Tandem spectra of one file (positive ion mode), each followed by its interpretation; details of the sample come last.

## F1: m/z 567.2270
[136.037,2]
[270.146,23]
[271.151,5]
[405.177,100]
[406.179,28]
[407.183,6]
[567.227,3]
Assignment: Mass differences fit C6H10O5 to 405.177. Tentative formulas, best first: C31H35O10+ (score 0.12, explains 93%). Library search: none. It comes off at 5.6 min.

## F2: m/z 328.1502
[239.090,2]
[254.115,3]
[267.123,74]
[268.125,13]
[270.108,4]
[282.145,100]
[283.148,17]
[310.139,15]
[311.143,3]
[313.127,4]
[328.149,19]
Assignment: Mass differences fit H2O to 310.139, CH2O2 to 282.145. Formula: undetermined. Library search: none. It comes off at 5.5 min.

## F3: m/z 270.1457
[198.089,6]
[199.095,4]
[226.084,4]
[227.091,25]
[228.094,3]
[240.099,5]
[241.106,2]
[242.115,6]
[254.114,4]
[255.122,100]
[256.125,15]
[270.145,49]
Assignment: Tentative formulas, best first: C12H20N3O4+ (score 0.58, explains 78%). Top candidate: [M+H]+ of C12H19N3O4. If C12H20N3O4+: peaks explained: 242.115 C10H16N3O4+, 240.099 C10H14N3O4+, 198.089 C8H12N3O3+. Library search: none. It comes off at 5.4 min.

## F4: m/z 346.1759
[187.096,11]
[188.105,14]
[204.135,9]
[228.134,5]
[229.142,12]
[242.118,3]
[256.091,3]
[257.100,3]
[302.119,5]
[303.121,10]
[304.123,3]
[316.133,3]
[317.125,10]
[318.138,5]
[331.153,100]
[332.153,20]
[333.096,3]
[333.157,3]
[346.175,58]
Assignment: Tentative formulas, best first: C18H24N3O4+ (score 0.24, explains 61%). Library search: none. It comes off at 5.3 min.

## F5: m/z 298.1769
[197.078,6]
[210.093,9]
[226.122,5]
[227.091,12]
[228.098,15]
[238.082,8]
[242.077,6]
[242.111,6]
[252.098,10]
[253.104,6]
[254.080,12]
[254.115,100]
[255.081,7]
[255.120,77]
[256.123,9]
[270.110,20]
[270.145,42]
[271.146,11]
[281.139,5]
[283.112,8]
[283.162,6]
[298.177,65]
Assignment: Mass differences fit C2H4 to 270.145. Tentative formulas, best first: C14H24N3O4+ (score 0.13, explains 49%). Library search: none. It comes off at 5.3 min.

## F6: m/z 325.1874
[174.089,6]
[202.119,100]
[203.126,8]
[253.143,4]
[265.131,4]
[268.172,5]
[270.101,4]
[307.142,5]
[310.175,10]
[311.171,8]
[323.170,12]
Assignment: Tentative formulas, best first: C15H25N4O4+ (score 0.38, explains 81%); C14H29O8+ (score 0.27, explains 64%). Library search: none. It comes off at 5.4 min.

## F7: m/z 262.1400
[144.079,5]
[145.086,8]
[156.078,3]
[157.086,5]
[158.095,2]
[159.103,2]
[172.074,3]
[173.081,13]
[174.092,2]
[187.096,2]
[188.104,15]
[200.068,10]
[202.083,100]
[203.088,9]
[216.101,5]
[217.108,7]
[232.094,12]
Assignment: Tentative formulas, best first: C10H20N3O5+ (score 0.22, explains 86%). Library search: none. It comes off at 5.3 min.

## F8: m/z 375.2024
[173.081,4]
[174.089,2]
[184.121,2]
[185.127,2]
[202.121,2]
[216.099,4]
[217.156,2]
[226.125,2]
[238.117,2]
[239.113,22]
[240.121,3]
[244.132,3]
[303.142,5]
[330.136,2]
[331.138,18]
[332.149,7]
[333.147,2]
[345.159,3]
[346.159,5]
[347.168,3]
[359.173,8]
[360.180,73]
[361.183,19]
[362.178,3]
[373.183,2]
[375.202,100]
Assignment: Tentative formulas, best first: C18H31O8+ (score 0.47, explains 73%). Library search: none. It comes off at 5.5 min.

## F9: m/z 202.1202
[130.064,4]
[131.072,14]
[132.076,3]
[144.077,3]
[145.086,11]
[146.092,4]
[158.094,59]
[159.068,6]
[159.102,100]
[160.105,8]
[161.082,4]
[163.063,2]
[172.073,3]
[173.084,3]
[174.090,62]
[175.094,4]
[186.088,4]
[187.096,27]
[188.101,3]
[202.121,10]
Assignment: Mass differences fit C2H4 to 174.090. Tentative formulas, best first: C8H16N3O3+ (score 0.16, explains 76%). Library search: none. It comes off at 5.3 min.

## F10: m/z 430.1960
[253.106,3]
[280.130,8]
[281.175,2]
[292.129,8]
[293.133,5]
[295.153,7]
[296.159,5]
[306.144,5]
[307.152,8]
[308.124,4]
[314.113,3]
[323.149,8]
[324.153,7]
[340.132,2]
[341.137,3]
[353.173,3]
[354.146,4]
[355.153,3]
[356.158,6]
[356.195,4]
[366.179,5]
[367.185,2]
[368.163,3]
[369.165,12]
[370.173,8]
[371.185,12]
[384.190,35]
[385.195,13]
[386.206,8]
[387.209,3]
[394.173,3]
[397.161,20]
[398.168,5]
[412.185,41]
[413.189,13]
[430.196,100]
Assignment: Mass differences fit H2O to 412.185, CO2 to 386.206, CH2O2 to 384.190, C2H4O2 to 370.173. Formula: undetermined. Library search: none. It comes off at 5.3 min.

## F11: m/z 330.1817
[149.059,3]
[258.122,4]
[259.131,3]
[286.118,2]
[287.126,13]
[300.136,3]
[301.140,2]
[302.150,5] (C16H20N3O3+ (C2H4 lost))
[303.148,2]
[315.159,100]
[316.162,25]
[317.166,3]
[330.181,71] (C18H24N3O3+ (precursor))
Assignment: Ion formula probably C18H24N3O3+. It comes off at 5.6 min.

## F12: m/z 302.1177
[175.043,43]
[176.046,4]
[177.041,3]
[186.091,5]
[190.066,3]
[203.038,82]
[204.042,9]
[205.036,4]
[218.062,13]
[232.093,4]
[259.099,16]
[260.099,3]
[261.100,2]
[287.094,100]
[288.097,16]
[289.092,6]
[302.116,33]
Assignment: Tentative formulas, best first: C12H20N3O4S+ (score 0.15, explains 75%). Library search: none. It comes off at 5.5 min.

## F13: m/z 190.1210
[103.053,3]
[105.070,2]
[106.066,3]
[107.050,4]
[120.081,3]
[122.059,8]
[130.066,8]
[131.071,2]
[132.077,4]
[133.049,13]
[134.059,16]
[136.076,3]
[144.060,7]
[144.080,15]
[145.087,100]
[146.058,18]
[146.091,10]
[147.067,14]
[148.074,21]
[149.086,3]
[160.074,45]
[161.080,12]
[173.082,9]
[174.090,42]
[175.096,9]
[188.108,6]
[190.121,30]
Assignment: Mass differences fit C3H6 to 148.074, C2H6O to 144.080, C4H8 to 134.059. Low-mass fragments fit 130.066 C9H8N+. Formula: undetermined. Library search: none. It comes off at 5.7 min.

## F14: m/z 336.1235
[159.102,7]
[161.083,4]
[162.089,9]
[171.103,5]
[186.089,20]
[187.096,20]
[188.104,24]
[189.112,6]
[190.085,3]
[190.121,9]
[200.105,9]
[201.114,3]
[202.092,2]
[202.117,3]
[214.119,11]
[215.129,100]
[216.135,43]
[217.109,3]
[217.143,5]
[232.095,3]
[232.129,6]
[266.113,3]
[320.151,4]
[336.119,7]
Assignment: Tentative formulas, best first: C12H22N3O6S+ (score 0.10, explains 94%). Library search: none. It comes off at 5.7 min.

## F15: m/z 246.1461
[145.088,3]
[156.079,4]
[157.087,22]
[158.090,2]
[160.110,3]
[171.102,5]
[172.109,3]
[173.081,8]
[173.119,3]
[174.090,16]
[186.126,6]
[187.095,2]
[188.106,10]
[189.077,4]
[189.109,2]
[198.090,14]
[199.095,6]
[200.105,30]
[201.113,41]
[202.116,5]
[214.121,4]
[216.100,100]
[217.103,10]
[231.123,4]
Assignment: Mass differences fit C2H6O to 200.105. Tentative formulas, best first: C10H20N3O4+ (score 0.20, explains 92%). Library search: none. It comes off at 5.5 min.

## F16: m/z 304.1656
[173.082,3]
[200.104,8] (C8H14N3O3+)
[201.113,9]
[228.100,13]
[229.105,7]
[232.108,3]
[256.093,3]
[257.102,4]
[260.104,3]
[261.111,18]
[262.114,5]
[264.108,6]
[265.110,2]
[274.121,4]
[275.126,4]
[276.135,4] (C14H18N3O3+ (C2H4 lost))
[278.123,2]
[288.135,3]
[289.142,100]
[290.145,19]
[292.139,2]
[293.149,6]
[304.165,55] (C16H22N3O3+ (precursor))
Assignment: Ion formula probably C16H22N3O3+. It comes off at 5.3 min.

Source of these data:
Source given for the study: food metagenome
Instrument: maXis
Sample metadata: method: C18 RP-UHPLC, positive mode, maXis Impact; extract: ethanol
Data set: GFOP - Food - Plate8 normalLQ
MassIVE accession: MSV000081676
